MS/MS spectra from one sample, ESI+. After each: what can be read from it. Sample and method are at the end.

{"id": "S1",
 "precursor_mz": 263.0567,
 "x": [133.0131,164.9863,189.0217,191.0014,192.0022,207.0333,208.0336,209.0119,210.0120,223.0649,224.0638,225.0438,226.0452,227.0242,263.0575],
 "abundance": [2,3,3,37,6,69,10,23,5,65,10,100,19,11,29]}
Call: Reads as siloxane background ion. Confidence 0.95. tR 210 s.

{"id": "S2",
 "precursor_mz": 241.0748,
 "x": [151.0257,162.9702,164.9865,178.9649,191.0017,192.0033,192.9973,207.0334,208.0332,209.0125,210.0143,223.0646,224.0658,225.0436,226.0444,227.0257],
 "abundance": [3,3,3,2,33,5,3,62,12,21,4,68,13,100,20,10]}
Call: Reads as siloxane background ion. Confidence 0.95. tR 212 s.

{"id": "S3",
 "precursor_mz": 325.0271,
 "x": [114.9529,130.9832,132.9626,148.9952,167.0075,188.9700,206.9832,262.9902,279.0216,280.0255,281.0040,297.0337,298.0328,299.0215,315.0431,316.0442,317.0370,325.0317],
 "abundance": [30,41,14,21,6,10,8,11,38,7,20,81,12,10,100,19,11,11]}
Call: Reads as calcium adduct ion (CaC9H17O8S+). Confidence 0.61. tR 214 s.

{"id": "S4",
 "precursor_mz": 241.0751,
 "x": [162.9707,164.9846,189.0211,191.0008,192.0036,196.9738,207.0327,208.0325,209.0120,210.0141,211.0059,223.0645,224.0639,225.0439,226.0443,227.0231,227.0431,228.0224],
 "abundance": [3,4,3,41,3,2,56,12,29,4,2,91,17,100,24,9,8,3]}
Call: Reads as siloxane background ion. Confidence 0.95. tR 214 s.

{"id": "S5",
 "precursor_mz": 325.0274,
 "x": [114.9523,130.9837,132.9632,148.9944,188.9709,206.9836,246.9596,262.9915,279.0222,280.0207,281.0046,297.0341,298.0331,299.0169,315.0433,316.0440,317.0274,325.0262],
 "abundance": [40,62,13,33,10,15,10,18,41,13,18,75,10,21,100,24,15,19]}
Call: Reads as calcium adduct ion (CaC9H17O8S+). Confidence 0.61. tR 214 s.

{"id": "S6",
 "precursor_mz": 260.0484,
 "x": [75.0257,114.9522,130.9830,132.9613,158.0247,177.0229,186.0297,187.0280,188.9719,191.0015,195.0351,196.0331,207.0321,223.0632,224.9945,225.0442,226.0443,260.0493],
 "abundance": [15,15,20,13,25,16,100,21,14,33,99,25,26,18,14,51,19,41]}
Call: Reads as metal adduct ion. Confidence 0.54. tR 214 s.

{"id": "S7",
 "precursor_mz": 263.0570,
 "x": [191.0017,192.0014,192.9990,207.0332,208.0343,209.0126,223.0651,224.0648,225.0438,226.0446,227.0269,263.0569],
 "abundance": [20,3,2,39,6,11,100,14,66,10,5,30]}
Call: Reads as siloxane background ion. Confidence 0.95. tR 215 s.

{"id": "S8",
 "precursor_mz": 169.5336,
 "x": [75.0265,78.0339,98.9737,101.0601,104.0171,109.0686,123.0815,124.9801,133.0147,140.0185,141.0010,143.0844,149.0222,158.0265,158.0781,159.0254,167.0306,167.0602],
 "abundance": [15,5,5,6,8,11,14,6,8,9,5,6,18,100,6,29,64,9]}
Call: No confident match or formula. tR 215 s.

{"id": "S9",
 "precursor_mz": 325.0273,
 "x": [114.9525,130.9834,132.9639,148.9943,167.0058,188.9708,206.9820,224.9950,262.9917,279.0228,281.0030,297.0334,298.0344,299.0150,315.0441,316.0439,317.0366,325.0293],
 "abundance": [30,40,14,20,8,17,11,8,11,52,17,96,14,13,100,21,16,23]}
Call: Reads as calcium adduct ion (CaC9H17O8S+). Confidence 0.61. tR 216 s.

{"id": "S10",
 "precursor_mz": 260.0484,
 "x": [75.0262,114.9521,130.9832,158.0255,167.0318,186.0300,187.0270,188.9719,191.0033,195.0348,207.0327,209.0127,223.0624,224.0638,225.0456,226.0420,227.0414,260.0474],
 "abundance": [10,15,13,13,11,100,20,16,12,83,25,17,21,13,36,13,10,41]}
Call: Reads as metal adduct ion. Confidence 0.54. tR 217 s.

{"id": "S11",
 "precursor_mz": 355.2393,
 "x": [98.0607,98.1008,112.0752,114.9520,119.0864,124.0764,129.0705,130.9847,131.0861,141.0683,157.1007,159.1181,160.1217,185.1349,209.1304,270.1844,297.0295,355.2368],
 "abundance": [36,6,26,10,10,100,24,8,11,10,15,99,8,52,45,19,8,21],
 "assignment": ["C5H8NO+","","C6H10NO+","","C9H11+","C7H10NO+","C10H9+","","C10H11+","","C12H13+ (loss of C10H18N2O2)","C12H15+ (loss of C10H16N2O2)","","","","C18H24NO+ (loss of C4H7NO)","","C22H31N2O2+ (precursor)"]}
Call: Tentative composition C22H31N2O2+. Confidence 0.77. tR 219 s.

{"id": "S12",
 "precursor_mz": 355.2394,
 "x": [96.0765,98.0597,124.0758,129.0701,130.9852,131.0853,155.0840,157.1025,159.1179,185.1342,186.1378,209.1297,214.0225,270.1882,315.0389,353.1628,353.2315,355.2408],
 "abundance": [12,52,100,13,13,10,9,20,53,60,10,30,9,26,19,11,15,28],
 "assignment": ["","C5H8NO+","C7H10NO+","C10H9+","","C10H11+","","C12H13+ (loss of C10H18N2O2)","C12H15+ (loss of C10H16N2O2)","","","C11H17N2O2+ (loss of C11H14)","","","","","","C22H31N2O2+ (precursor)"]}
Call: Tentative composition C22H31N2O2+. Confidence 0.77. tR 221 s.

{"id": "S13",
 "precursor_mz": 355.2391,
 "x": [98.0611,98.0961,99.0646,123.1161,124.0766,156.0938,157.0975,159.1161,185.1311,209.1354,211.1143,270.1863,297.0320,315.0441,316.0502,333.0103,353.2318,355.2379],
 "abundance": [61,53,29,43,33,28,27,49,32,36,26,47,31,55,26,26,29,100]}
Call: Ion C22H31N2O2+, likely [M+H]+ of C22H30N2O2; structure open. Much of the strong signal is not assigned to this ion. tR 222 s.

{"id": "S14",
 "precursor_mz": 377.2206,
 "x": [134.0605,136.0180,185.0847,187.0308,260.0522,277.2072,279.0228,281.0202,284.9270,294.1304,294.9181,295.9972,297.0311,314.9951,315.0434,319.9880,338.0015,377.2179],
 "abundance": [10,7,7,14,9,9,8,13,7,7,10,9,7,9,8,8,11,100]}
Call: Tentative composition C22H30N2NaO2+. Another ion of the same compound would help confirm this. tR 222 s.

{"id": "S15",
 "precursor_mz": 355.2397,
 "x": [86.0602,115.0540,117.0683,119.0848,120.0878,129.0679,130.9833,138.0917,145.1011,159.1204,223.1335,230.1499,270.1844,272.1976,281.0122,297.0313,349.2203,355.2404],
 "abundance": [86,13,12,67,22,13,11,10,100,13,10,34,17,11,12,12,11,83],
 "assignment": ["C4H8NO+","C9H7+","","C9H11+","","","","C8H12NO+","C11H13+","","","","C18H24NO+ (loss of C4H7NO)","","","","","C22H31N2O2+ (precursor)"]}
Call: Tentative composition C22H31N2O2+. Confidence 0.57. tR 224 s.

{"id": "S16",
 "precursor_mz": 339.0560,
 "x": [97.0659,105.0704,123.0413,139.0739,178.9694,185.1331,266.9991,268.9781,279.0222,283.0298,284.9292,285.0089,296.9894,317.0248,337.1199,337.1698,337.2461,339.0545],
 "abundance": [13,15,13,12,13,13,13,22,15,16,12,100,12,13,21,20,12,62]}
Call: Fragments with one fitting formula: 105.0704 C8H9+, 97.0659 C6H9O+. tR 225 s.

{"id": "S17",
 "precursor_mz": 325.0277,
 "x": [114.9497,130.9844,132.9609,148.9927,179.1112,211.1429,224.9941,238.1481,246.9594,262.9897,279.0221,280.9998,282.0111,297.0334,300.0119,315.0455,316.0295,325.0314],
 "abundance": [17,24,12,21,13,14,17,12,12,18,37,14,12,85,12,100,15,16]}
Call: Losses from the precursor: CO to 297.0334, CH2O2 to 279.0221. tR 231 s.

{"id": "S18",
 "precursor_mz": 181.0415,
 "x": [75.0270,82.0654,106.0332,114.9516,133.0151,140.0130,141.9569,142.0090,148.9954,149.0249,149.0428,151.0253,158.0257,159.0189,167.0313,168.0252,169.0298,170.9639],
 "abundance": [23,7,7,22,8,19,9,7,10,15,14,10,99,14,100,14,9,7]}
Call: Fragments with one fitting formula: 82.0654 C5H8N+. tR 231 s.

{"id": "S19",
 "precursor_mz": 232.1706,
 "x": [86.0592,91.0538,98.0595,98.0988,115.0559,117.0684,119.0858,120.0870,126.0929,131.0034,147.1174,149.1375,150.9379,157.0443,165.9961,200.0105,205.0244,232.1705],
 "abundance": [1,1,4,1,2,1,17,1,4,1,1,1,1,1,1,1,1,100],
 "assignment": ["","C7H7+ (loss of C8H15NO)","C5H8NO+ (loss of C10H14)","","","","C9H11+ (loss of C6H11NO)","","","","C11H15+ (loss of C4H7NO)","","","","","","","C15H22NO+ (precursor)"]}
Call: Ion C15H22NO+, likely [M+H]+ of C15H21NO; structure open. Confidence 0.81. tR 232 s.

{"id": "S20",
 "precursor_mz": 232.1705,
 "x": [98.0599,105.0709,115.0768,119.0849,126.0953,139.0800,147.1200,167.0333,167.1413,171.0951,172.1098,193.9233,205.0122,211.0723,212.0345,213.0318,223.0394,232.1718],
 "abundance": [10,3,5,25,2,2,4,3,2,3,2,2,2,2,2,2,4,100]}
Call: Fragments with one fitting formula: 105.0709 C8H9+. Candidate ion formulas, none certain: C15H22NO+ 0.30. tR 233 s.

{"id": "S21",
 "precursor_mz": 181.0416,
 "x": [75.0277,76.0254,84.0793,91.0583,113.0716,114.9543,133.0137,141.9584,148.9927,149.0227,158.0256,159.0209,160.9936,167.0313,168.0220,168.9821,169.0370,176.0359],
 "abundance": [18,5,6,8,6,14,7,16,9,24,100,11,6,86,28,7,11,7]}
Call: Unknown. tR 236 s.

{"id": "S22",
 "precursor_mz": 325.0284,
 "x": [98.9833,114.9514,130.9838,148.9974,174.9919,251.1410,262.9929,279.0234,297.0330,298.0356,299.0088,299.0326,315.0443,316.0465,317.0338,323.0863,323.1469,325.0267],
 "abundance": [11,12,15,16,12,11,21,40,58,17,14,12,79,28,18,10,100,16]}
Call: Reads as siloxane background ion. A better scan would help confirm this. Confidence 0.86. tR 236 s.

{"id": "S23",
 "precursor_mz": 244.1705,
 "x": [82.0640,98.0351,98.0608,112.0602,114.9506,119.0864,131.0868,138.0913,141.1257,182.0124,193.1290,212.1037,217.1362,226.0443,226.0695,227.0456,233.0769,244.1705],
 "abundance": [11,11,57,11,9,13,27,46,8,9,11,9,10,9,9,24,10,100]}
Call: Tentative composition C16H22NO+. tR 238 s.

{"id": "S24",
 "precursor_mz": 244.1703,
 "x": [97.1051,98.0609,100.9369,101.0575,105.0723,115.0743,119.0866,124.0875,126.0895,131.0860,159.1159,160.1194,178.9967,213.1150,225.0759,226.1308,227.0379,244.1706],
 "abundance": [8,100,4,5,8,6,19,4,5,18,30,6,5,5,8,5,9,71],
 "assignment": ["","C5H8NO+ (loss of C11H14)","","","","","C9H11+ (loss of C7H11NO)","","","C10H11+ (loss of C6H11NO)","","","","","","","","C16H22NO+ (precursor)"]}
Call: Ion C16H22NO+, likely [M+H]+ of C16H21NO; structure open. Confidence 0.82. tR 240 s.

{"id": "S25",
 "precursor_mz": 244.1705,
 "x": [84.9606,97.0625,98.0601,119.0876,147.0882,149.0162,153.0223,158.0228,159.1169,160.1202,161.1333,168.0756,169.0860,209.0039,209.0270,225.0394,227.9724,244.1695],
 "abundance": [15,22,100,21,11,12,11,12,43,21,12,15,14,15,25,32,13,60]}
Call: Tentative composition C16H22NO+. Much of the strong signal is not assigned to this ion. tR 241 s.

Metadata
Source: Eggerthella lenta
Mass spectrometer: maXis
Preparation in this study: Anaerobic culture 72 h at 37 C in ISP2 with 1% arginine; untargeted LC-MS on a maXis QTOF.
Time: 72 h
Medium: ISP2 with 1% arginine
Setting: anaerobic, 37 C
Strain: CC75D52
Method: maXis
Project: UCSF E lenta cultures of 30 isolates
